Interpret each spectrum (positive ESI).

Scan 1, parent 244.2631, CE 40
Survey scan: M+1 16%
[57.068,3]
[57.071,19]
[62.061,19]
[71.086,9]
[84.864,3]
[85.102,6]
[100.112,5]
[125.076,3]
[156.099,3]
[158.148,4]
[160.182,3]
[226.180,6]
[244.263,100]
Ion formula probably C15H34NO+. (p = 0.88). tR 0.8 min.
Peak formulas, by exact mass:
  244.263 = C15H34NO+ (precursor)
  100.112 = C6H14N+
  85.102 = C6H13+
  71.086 = C5H11+
  62.061 = C2H8NO+
  57.071 = C4H9+
Candidates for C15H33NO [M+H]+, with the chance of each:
  2-(tridecan-2-ylamino)ethanol, CCCCCCCCCCCC(C)NCCO (13%)
  something else (87%)

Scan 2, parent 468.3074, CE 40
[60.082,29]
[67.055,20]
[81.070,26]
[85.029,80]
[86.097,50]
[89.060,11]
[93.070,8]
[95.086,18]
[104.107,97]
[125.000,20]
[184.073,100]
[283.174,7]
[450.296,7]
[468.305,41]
Ion formula C22H47NO7P+; adduct and structure open. Likely class: Glycerophospholipids. A better scan would help confirm this. (p = 0.98) The spectrum may be mixed. tR 1.0 min.
Peak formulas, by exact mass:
  468.305 = C22H47NO7P+ (precursor)
  450.296 = C22H45NO6P+ loss of H2O
  125.000 = C2H6O4P+
  104.107 = C5H14NO+
  95.086 = C7H11+
  93.070 = C7H9+
  89.060 = C4H9O2+
  86.097 = C5H12N+
  85.029 = C4H5O2+
  81.070 = C6H9+
  67.055 = C5H7+
  60.082 = C3H10N+

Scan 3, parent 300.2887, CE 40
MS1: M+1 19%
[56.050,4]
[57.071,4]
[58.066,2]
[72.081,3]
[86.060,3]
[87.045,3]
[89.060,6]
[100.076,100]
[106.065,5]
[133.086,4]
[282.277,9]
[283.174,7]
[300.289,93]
Probably SPB 18:1;O2, C18H37NO2, as [M+H]+. (p = 0.84). tR 1.1 min.
Peak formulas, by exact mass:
  300.289 = C18H38NO2+ (precursor)
  100.076 = C5H10NO+

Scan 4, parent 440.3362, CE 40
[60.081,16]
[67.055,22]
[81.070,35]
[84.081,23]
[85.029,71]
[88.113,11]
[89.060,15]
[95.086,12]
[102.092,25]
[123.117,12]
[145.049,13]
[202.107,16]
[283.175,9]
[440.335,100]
Ion formula probably C25H46NO5+. Likely class: Fatty Acyls. (p = 0.78) The spectrum may be mixed. tR 0.8 min.
Peak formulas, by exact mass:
  440.335 = C25H46NO5+ (precursor)
  145.049 = C6H9O4+
  123.117 = C9H15+
  102.092 = C5H12NO+
  95.086 = C7H11+
  88.113 = C5H14N+
  85.029 = C4H5O2+
  84.081 = C5H10N+
  81.070 = C6H9+
  67.055 = C5H7+
  60.081 = C3H10N+

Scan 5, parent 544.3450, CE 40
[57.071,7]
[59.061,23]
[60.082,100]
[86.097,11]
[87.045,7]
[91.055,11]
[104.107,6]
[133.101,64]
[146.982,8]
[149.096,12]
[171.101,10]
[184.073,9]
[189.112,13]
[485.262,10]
Small ions: 133.101 C10H13+, 104.107 C5H14NO+, 91.055 C7H7+, 87.045 C4H7O2+, 86.097 C5H12N+, 60.082 C3H10N+, 59.061 C2H7N2+, 57.071 C4H9+. Formula: undetermined. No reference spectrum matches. The spectrum may be mixed. tR 1.3 min.

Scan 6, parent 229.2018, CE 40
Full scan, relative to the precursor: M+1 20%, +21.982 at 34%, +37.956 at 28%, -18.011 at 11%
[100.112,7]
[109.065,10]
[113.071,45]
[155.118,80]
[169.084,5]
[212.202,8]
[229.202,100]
Likely formula C11H24N4O ([M+H]+, ion C11H25N4O+). A better scan would help confirm this. (p = 0.86). tR 1.2 min.
Peak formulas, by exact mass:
  229.202 = C11H25N4O+ (precursor)
  155.118 = C8H15N2O+ loss of C3H10N2
  113.071 = C5H9N2O+
  109.065 = C7H9O+
  100.112 = C6H14N+
Candidates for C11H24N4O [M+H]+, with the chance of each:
  NCCCNCCCCN1CCCNC1=O (in silico) (14%)
  N-(3-aminopropyl)-N'-(3-isocyanatopropyl)butane-1,4-diamine, NCCCNCCCCNCCCN=C=O (3%)
  something else (83%)

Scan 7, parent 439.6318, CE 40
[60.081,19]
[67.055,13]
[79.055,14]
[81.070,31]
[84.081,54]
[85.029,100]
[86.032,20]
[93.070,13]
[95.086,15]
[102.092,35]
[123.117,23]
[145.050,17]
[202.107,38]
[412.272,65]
Small ions: 123.117 C9H15+, 95.086 C7H11+, 93.070 C7H9+, 85.029 C4H5O2+, 84.081 C5H10N+, 81.070 C6H9+, 79.055 C6H7+, 67.055 C5H7+, 60.081 C3H10N+. Formula: undetermined. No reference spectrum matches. The spectrum may be mixed. tR 0.8 min.

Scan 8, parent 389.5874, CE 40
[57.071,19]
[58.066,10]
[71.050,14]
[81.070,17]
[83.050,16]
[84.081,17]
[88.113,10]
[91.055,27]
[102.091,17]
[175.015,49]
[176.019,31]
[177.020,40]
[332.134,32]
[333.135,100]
Small ions: 91.055 C7H7+, 88.113 C5H14N+, 84.081 C5H10N+, 83.050 C5H7O+, 81.070 C6H9+, 71.050 C4H7O+, 58.066 C3H8N+, 57.071 C4H9+. Formula: undetermined. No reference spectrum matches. The spectrum may be mixed. tR 0.7 min.

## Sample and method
Sample origin: Mus musculus
Acquired on: Thermo Q Exactive Plus Orbitrap
This injection: time: 2 weeks post-surgery; treatment: transverse aortic constriction; genotype: Fgf21 floxed control (wild type); material: heart; method: positive ion mode, reversed phase C18; surgery: TAC
Study: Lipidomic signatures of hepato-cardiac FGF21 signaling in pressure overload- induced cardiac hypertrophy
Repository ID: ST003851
